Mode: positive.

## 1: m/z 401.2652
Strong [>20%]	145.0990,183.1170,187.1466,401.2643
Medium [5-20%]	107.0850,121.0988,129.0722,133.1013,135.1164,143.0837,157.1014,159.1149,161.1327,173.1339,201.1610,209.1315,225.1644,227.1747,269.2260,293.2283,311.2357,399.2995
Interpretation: Best ion formula, uncertain: C25H37O4+. A better scan would help confirm this. Eluted at 10.2 min.
Possible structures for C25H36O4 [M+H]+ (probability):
  CC(=O)OC(C)=C1CCC2C3CC=C4CC(OC(C)=O)CCC4(C)C3CCC12C 0.06
  CC(=O)OC1CCC2(C)C(=CCC3C2CCC2(C)C(C(C)OC(C)=O)=CCC32)C1 0.04
  CC=C1C(OC(C)=O)CC2C3CC=C4CC(OC(C)=O)CCC4(C)C3CCC12C 0.03
  not listed 0.87
Annotated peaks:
  107.0850 = C8H11+
  133.1013 = C10H13+
  135.1164 = C10H15+
  143.0837 = C11H11+
  145.0990 = C11H13+
  157.1014 = C12H13+
  159.1149 = C12H15+
  161.1327 = C12H17+
  183.1170 = C14H15+
  187.1466 = C14H19+
  201.1610 = C15H21+
  209.1315 = C16H17+
  225.1644 = C17H21+
  269.2260 = C20H29+
  311.2357 = C22H31O+ (C3H6O3 lost)
  401.2643 = C25H37O4+ precursor

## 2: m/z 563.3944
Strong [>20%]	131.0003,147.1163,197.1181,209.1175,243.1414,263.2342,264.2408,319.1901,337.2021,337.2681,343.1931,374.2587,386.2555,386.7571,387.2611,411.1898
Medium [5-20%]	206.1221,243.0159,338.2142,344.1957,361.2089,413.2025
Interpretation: By mass alone: 147.1163 C11H15+. Eluted at 10.2 min.

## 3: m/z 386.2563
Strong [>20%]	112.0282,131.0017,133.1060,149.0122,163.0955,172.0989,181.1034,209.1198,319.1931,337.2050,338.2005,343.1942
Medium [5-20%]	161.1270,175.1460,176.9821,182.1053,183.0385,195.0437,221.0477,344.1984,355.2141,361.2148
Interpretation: Losses from the precursor: CH5N to 355.2141. Eluted at 10.2 min.

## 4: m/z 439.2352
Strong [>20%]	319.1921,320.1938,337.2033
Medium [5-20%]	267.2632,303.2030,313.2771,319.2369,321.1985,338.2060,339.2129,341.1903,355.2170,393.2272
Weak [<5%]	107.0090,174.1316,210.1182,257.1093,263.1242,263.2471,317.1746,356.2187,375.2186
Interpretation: Ranked ion formulas (unconfirmed): C21H35N4O4S+, score 0.13. Eluted at 10.3 min.

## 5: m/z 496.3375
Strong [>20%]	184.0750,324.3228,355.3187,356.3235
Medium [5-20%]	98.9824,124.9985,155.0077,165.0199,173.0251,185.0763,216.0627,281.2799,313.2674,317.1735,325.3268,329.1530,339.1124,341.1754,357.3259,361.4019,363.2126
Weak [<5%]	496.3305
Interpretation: Best ion formula, uncertain: C24H51NO7P+. Eluted at 9.7 min.
Annotated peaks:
  98.9824 = H4O4P+
  124.9985 = C2H6O4P+
  281.2799 = C19H37O+
  317.1735 = C12H30O7P+
  324.3228 = C21H42NO+
  355.3187 = C22H43O3+

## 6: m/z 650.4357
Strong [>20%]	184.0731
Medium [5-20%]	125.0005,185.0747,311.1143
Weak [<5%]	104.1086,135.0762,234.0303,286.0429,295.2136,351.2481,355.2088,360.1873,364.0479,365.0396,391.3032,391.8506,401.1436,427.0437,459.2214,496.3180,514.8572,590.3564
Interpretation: A weak lead: PC 25:1;O, C33H64NO9P, [M+H]+. Eluted at 10.0 min.
Annotated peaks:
  125.0005 = C2H6O4P+
  351.2481 = C21H35O4+
  355.2088 = C19H31O6+
  391.3032 = C21H43O6+

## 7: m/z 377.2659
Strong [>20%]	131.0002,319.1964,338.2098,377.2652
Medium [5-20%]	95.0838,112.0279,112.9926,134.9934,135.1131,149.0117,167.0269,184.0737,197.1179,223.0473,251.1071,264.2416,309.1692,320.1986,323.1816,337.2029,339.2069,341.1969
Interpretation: Best ion formula, uncertain: C23H37O4+. A better scan would help confirm this. Much of the strong signal is not assigned to this ion. Eluted at 10.0 min.

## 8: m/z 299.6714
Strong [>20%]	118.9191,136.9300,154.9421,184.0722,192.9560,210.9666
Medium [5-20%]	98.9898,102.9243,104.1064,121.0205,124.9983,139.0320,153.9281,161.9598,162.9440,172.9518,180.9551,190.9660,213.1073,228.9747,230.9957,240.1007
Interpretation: Likely inorganic or metal-containing ion. Eluted at 9.5 min.

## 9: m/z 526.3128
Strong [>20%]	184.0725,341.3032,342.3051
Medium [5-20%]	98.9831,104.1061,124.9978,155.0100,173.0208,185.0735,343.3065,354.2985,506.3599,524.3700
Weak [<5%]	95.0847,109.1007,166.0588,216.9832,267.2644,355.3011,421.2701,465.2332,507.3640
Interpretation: A weak lead: LPS 18:0, C24H48NO9P, [M+H]+. Eluted at 9.8 min.
Annotated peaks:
  98.9831 = H4O4P+
  104.1061 = C5H14NO+
  124.9978 = C2H6O4P+
  155.0100 = C3H8O5P+
  267.2644 = C18H35O+
  341.3032 = C21H41O3+
  354.2985 = C21H40NO3+

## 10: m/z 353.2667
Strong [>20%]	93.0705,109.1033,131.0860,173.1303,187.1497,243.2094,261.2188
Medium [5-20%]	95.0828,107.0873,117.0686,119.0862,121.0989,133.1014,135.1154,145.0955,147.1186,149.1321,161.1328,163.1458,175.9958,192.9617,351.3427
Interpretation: Best ion formula, uncertain: C21H37O4+. Eluted at 9.7 min.
Annotated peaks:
  93.0705 = C7H9+
  117.0686 = C9H9+
  119.0862 = C9H11+
  131.0860 = C10H11+
  133.1014 = C10H13+
  135.1154 = C10H15+
  149.1321 = C11H17+
  161.1328 = C12H17+
  163.1458 = C12H19+
  173.1303 = C13H17+
  243.2094 = C18H27+
  261.2188 = C18H29O+ (C3H8O3 lost)

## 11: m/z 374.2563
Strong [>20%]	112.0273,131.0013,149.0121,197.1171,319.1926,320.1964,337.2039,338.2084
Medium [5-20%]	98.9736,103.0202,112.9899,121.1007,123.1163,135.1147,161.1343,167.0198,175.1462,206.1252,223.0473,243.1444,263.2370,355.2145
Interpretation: By mass alone: 123.1163 C9H15+. Eluted at 10.0 min.

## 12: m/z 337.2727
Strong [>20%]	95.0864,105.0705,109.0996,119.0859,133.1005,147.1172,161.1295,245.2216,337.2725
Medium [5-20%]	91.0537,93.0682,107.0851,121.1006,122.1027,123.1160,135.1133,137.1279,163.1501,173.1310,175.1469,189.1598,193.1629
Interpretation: Best ion formula, uncertain: C21H37O3+. Eluted at 10.0 min.
Possible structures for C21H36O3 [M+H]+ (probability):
  Pregnanetriol, CC(O)C1(O)CCC2C3CCC4CC(O)CCC4(C)C3CCC21C 0.12
  not listed 0.88
Annotated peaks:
  91.0537 = C7H7+
  93.0682 = C7H9+
  95.0864 = C7H11+
  105.0705 = C8H9+
  107.0851 = C8H11+
  109.0996 = C8H13+
  119.0859 = C9H11+
  121.1006 = C9H13+
  123.1160 = C9H15+
  133.1005 = C10H13+
  147.1172 = C11H15+
  173.1310 = C13H17+
  175.1469 = C13H19+
  337.2725 = C21H37O3+ precursor

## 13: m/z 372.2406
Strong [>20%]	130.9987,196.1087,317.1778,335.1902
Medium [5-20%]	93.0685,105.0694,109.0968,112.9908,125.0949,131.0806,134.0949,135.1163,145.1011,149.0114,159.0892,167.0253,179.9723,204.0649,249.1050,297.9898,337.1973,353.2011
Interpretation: By mass alone: 145.1011 C11H13+, 135.1163 C10H15+. Eluted at 9.7 min.

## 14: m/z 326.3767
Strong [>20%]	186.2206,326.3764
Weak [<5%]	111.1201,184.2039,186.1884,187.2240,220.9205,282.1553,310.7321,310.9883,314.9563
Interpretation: Tentatively Didecyl-dimethylammonium, CCCCCCCCCC[N+](C)(C)CCCCCCCCCC or a related isomer (C22H48N, [M]+). Likely class: Organonitrogen compounds. A better scan would help confirm this. Eluted at 10.2 min.
Possible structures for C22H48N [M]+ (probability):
  Didecyl-dimethylammonium, CCCCCCCCCC[N+](C)(C)CCCCCCCCCC 0.54
  decyl-dimethyl-(8-methylnonyl)azanium, CCCCCCCCCC[N+](C)(C)CCCCCCCC(C)C 0.04
  not listed 0.42
Annotated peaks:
  184.2039 = C12H26N+
  186.2206 = C12H28N+
  326.3764 = C22H48N+ precursor

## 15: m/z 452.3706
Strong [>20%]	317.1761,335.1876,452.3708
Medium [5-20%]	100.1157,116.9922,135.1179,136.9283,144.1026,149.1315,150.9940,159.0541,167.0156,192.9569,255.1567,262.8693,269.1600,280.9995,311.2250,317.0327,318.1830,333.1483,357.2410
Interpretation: Best ion formula, uncertain: C27H50NO4+. A better scan would help confirm this. Eluted at 9.6 min.

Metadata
Organism or sample type: Mus musculus
Mass spectrometer: maXis
Study design: Control mouse dataset with aqueous (A) and organic (B) extraction fractions of numbered samples, plus chow, stool, control and QC samples. Runs are triplicate injections of each sample.
Preparation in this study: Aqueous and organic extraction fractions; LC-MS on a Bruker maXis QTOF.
Sample: extract: aqueous
Study: Mouse dataset
Tags: Mouse
Repository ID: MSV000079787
